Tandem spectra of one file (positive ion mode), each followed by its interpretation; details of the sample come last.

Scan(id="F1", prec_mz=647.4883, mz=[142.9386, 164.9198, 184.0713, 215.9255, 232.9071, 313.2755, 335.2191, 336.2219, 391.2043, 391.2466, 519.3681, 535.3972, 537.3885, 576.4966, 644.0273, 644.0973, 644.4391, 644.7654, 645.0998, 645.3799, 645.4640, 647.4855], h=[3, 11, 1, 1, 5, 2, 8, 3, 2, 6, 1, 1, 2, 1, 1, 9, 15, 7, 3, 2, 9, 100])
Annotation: Ion formula probably C37H68NaO7+. A better scan would help confirm this. Elutes at 9.7 min.

Scan(id="F2", prec_mz=808.5798, mz=[86.0982, 146.9809, 164.9901, 184.0725, 185.0751, 207.9954, 601.5198, 602.5247, 605.5565, 623.4996, 624.5039, 625.5115, 626.5195, 627.5289, 747.4919, 748.4975, 749.5101, 750.5104, 751.5274, 752.5283, 806.5667, 808.5800], h=[9, 43, 4, 100, 7, 10, 9, 4, 6, 29, 12, 11, 4, 7, 21, 11, 15, 5, 12, 5, 32, 19], ann=["", "C2H5NaO4P+", "", "", "", "", "C39H69O4+", "", "", "", "", "", "", "", "", "", "C41H75NaO8P+ loss of C3H9N", "", "", "", "", "precursor"])
Annotation: Ion formula probably C44H84NNaO8P+. Class: Glycerophospholipids. Estimated probability 0.52. Elutes at 9.8 min.

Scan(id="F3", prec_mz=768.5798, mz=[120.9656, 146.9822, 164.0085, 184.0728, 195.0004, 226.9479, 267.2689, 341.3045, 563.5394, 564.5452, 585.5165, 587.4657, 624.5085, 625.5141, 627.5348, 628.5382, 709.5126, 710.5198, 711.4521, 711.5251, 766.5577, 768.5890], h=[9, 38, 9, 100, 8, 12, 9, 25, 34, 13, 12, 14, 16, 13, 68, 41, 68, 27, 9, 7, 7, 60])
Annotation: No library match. No formula scored well. Elutes at 9.8 min.

Scan(id="F4", prec_mz=718.5413, mz=[164.9200, 184.0723, 185.0744, 232.9071, 239.2368, 264.2687, 265.2578, 308.2974, 375.2205, 536.5054, 573.4918, 574.4933, 575.4908, 577.5175, 578.5257, 579.5193, 647.4910, 693.1188, 693.4690, 715.5094, 716.5159, 716.7958], h=[8, 100, 5, 7, 5, 7, 5, 4, 4, 4, 5, 18, 5, 45, 21, 3, 3, 5, 3, 31, 12, 5], ann=["", "", "", "", "C16H31O+", "C18H34N+", "", "", "", "", "", "C33H69NO4P+", "", "C37H69O4+", "C33H73NO4P+", "", "", "", "", "", "", ""])
Annotation: Ion formula probably C39H77NO8P+. A better scan would help confirm this. Estimated probability 0.65. Elutes at 9.8 min.

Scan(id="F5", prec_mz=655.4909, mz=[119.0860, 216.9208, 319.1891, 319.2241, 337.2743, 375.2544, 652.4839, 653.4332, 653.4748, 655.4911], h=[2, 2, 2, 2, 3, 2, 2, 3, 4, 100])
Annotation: Ion formula probably C39H68NaO6+. Elutes at 9.9 min.

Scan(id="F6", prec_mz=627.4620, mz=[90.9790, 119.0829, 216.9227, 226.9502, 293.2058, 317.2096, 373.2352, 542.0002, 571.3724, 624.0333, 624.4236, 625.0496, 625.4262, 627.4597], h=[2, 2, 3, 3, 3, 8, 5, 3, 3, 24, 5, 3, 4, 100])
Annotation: Ion formula C37H64NaO6+; adduct and structure open. A better scan would help confirm this. Elutes at 9.9 min.

Scan(id="F7", prec_mz=653.4746, mz=[158.9640, 317.2094, 318.2138, 337.2713, 373.2358, 634.0990, 634.4304, 650.4314, 650.5037, 651.4639, 653.4753], h=[1, 11, 2, 2, 5, 1, 1, 1, 1, 2, 100], ann=["", "C18H30NaO3+", "", "C19H38NaO3+", "", "", "", "", "", "", "precursor"])
Annotation: Ion formula probably C39H66NaO6+. Another ion of the same compound would help confirm this. Estimated probability 0.84. Elutes at 10.0 min.

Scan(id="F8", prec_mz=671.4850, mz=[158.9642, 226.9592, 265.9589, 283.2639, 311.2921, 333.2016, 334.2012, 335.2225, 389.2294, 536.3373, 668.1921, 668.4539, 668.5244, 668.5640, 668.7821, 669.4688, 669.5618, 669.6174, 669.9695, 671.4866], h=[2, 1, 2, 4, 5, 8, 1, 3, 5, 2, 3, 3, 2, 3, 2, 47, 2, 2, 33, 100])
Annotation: Ion C39H68NaO7+, likely [M+Na]+ of C39H68O7; structure open. Elutes at 10.1 min.

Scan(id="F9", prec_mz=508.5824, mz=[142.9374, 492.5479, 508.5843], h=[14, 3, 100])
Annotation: Ion formula probably C35H74N+. A better scan would help confirm this. Elutes at 10.1 min.

Scan(id="F10", prec_mz=780.5543, mz=[86.0989, 146.9815, 164.9922, 184.0720, 185.0767, 216.9234, 575.5026, 576.5145, 577.5147, 578.5182, 594.4624, 597.4841, 598.4917, 599.5081, 718.4500, 721.4768, 722.4783, 723.4946, 724.4983, 777.5314, 778.5118, 780.5485], h=[10, 100, 10, 86, 5, 4, 16, 6, 8, 5, 6, 39, 17, 18, 6, 40, 14, 21, 7, 12, 5, 49], ann=["", "C2H5NaO4P+", "C2H7NaO5P+", "", "", "", "", "C40H66NO+", "C35H70NaO4+", "", "", "", "C33H70NNaO4P+", "", "", "C39H71NaO8P+ loss of C3H9N", "", "C39H73NaO8P+ loss of C3H7N", "", "", "", "precursor"])
Annotation: Tentatively the lipid PC 34:2 (C42H80NO8P, [M+Na]+). Estimated probability 0.50. Elutes at 10.1 min.

Scan(id="F11", prec_mz=764.5250, mz=[95.0856, 109.0995, 120.9671, 129.0711, 146.9783, 164.0067, 184.0715, 185.0750, 226.9493, 239.2353, 313.2707, 354.2825, 385.2735, 623.5043, 624.5078, 625.5099, 627.5361, 709.5190, 760.8409, 761.1759, 761.5167, 761.5842], h=[5, 4, 2, 3, 4, 7, 35, 4, 4, 5, 7, 5, 6, 100, 44, 14, 3, 5, 3, 6, 5, 3], ann=["C7H11+", "", "", "", "", "", "", "", "", "", "", "", "C25H37O3+", "C41H67O4+", "", "", "", "C41H74O7P+ loss of C2HNO", "", "", "", ""])
Annotation: Ion formula C43H75NO8P+; adduct and structure open. Class: Glycerophospholipids. A better scan would help confirm this. Estimated probability 0.96. Elutes at 10.2 min.

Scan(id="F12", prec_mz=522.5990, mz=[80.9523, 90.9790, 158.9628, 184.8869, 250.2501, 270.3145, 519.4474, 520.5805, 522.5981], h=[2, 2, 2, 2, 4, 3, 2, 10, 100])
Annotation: Ion formula probably C36H76N+. A better scan would help confirm this. Elutes at 10.2 min.

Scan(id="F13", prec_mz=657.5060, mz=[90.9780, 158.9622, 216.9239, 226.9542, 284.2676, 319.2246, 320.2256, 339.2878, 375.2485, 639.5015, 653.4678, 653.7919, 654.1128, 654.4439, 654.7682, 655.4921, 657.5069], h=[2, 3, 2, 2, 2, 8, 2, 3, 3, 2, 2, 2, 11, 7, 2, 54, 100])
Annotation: Ion formula C39H70NaO6+; adduct and structure open. Elutes at 10.3 min.

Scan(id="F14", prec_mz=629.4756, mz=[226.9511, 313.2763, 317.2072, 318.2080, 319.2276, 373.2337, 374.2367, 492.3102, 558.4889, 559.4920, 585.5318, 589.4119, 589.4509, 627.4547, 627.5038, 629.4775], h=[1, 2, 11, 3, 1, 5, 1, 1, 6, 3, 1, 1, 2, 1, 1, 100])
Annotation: Ion formula probably C37H66NaO6+. A better scan would help confirm this. Elutes at 10.3 min.

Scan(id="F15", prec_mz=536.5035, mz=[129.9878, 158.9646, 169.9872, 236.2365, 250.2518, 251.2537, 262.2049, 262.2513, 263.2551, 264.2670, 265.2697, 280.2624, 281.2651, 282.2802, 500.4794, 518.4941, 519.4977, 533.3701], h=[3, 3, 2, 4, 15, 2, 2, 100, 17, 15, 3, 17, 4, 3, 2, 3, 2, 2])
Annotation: Ion formula C34H66NO3+; adduct and structure open. Another ion of the same compound would help confirm this. Elutes at 10.3 min.

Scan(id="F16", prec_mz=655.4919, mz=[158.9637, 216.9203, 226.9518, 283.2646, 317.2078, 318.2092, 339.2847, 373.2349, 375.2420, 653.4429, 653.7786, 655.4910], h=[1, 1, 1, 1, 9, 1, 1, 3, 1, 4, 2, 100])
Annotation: Ion formula probably C39H68NaO6+. Elutes at 10.3 min.

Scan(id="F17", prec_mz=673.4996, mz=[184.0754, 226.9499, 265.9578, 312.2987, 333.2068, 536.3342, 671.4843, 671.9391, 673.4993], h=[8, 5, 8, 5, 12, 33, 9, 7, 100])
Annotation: Ion formula probably C39H70NaO7+. Another ion of the same compound would help confirm this. Elutes at 10.4 min.

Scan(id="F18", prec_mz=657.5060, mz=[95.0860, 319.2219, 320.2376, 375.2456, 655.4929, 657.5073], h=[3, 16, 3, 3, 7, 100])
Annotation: Ion formula C39H70NaO6+; adduct and structure open. A better scan would help confirm this. Elutes at 10.6 min.

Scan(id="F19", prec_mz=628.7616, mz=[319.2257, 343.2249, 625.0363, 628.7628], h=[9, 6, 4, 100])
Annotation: Reads as inorganic or metal-containing ion. A better scan would help confirm this. Estimated probability 0.78. Elutes at 10.7 min.

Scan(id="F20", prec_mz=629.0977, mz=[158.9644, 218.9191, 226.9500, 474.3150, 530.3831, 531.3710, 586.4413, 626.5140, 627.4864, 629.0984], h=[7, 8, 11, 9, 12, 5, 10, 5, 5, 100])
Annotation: Reads as inorganic or metal-containing ion. A better scan would help confirm this. Estimated probability 0.78. Elutes at 10.7 min.

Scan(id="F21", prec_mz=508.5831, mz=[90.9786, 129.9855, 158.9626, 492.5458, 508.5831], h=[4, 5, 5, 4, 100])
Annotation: Reads as inorganic or metal-containing ion. Estimated probability 0.80. Elutes at 10.8 min.

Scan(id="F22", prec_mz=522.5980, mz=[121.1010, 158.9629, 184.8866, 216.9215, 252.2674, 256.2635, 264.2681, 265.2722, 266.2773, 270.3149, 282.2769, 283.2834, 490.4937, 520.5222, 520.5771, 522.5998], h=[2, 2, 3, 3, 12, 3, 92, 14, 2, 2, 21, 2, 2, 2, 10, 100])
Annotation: Ion formula C36H76N+; adduct and structure open. A better scan would help confirm this. Elutes at 10.8 min.

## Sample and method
Organism or sample type: Mus musculus
Mass spectrometer: impact
Preparation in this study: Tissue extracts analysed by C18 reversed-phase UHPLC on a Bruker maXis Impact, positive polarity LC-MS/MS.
Method: C18 RP-UHPLC positive maXis Impact
Treatment: Candida colonization
Material: vagina
